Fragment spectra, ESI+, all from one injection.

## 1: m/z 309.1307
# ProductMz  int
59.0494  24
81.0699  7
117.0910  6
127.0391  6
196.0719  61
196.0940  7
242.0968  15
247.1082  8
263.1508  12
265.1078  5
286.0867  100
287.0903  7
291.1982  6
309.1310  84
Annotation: Ion formula probably C14H22NaO6+. Another ion of the same compound would help confirm this. Observed at 3.7 min.

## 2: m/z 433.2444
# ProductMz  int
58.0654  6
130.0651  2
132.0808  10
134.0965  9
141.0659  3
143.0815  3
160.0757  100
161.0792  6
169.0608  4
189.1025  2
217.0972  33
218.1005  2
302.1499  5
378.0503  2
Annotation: Ion formula probably C22H33N4O5+. Estimated probability 0.67. Observed at 3.7 min.
Possible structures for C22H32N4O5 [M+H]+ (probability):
CC(C)CC1NC(=O)C(C)N(C)C(=O)CNC(=O)C(C(O)c2ccccc2)N(C)C1=O, p=22%
something else, p=78%
Peak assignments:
302.1499: C16H20N3O3+
217.0972: C12H13N2O2+
169.0608: C7H9N2O3+
160.0757: C10H10NO+
134.0965: C9H12N+
132.0808: C9H10N+
58.0654: C3H8N+

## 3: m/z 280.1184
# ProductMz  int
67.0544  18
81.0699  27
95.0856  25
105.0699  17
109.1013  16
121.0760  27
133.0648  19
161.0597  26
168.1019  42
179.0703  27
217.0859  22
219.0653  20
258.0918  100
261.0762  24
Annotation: Ion formula probably C14H18NO5+. Estimated probability 0.79. Observed at 3.7 min.
Possible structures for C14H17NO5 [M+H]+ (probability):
C=C1C(O)C2(C(=O)N1OC)C(=CCC)C=CC(=O)C2O, p=29%
CCC=C1C=CC(=O)C(O)C12C(=O)N(OC)C1(C)OC21, p=9%
something else, p=62%
Peak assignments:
219.0653: C12H11O4+ (loss of C2H7NO)
217.0859: C13H13O3+ (loss of CH5NO2)
179.0703: C10H11O3+
168.1019: C9H14NO2+
161.0597: C10H9O2+
133.0648: C9H9O+
109.1013: C8H13+
105.0699: C8H9+
95.0856: C7H11+
81.0699: C6H9+
67.0544: C5H7+

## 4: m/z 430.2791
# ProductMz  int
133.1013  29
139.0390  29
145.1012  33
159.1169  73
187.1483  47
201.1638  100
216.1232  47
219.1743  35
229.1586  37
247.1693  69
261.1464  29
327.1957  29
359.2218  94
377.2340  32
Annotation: Ion formula probably C22H40NO7+. Estimated probability 0.77. Observed at 3.7 min.
Peak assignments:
359.2218: C22H31O4+ (loss of H9NO3)
327.1957: C21H27O3+
229.1586: C16H21O+
219.1743: C15H23O+
216.1232: C10H18NO4+
201.1638: C15H21+
187.1483: C14H19+
159.1169: C12H15+
145.1012: C11H13+
139.0390: C7H7O3+
133.1013: C10H13+

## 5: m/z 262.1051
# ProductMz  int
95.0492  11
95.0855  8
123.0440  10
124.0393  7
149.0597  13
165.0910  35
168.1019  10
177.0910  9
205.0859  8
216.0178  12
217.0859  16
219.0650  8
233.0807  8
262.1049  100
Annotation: Ion C12H17NNaO4+, likely [M+Na]+ of C12H17NO4; structure open. This scan alone may not settle the call. Estimated probability 0.73. Observed at 3.7 min.
Possible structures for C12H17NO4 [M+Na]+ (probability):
Dihydroisoflavipucine, Cc1cc2c(c(=O)[nH]1)OC(C(O)CC(C)C)O2, p=14%
something else, p=86%
Peak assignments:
262.1049: C12H17NNaO4+ (precursor)
205.0859: C12H13O3+ (loss of H4NNaO)
177.0910: C11H13O2+ (loss of CH4NNaO2)
168.1019: C9H14NO2+ (loss of C3H3NaO2)
165.0910: C10H13O2+ (loss of C2H4NNaO2)
149.0597: C9H9O2+
124.0393: C6H6NO2+
123.0440: C7H7O2+
95.0855: C7H11+
95.0492: C6H7O+

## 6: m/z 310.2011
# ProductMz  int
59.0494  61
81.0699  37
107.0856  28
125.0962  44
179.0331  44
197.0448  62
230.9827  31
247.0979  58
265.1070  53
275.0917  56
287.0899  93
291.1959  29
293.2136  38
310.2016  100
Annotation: Ion C17H28NO4+, likely [M+NH4]+ of C17H24O4; structure open. Observed at 3.7 min.

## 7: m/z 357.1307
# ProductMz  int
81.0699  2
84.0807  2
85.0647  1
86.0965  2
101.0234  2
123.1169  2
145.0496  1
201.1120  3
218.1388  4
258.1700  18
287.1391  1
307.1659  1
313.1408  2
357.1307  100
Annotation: Ion C18H22NaO6+, likely [M+Na]+ of C18H22O6; structure open. Observed at 3.7 min.

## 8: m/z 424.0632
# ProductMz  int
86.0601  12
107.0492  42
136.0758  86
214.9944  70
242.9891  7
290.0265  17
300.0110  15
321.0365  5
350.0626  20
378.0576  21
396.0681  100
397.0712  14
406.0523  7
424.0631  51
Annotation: Ion C17H18N3O6S2+, likely [M+H]+ of C17H17N3O6S2; structure open. Estimated probability 0.90. Observed at 3.7 min.
Peak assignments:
424.0631: C17H18N3O6S2+ (precursor)
406.0523: C17H16N3O5S2+ (loss of H2O)
396.0681: C16H18N3O5S2+ (loss of CO)
378.0576: C16H16N3O4S2+ (loss of CH2O2)
350.0626: C15H16N3O3S2+ (loss of C2H2O3)
321.0365: C14H13N2O3S2+
300.0110: C10H10N3O4S2+
290.0265: C9H12N3O4S2+
136.0758: C8H10NO+
107.0492: C7H7O+
86.0601: C4H8NO+

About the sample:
Organism or sample type: Alternaria
Mass spectrometer: Q Exactive
Preparation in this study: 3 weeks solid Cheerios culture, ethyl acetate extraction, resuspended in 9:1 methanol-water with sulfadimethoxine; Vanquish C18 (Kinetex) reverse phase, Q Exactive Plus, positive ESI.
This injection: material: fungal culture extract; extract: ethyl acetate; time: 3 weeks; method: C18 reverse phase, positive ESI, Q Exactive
Data set: Chemical and Genetic Fungal Diversity
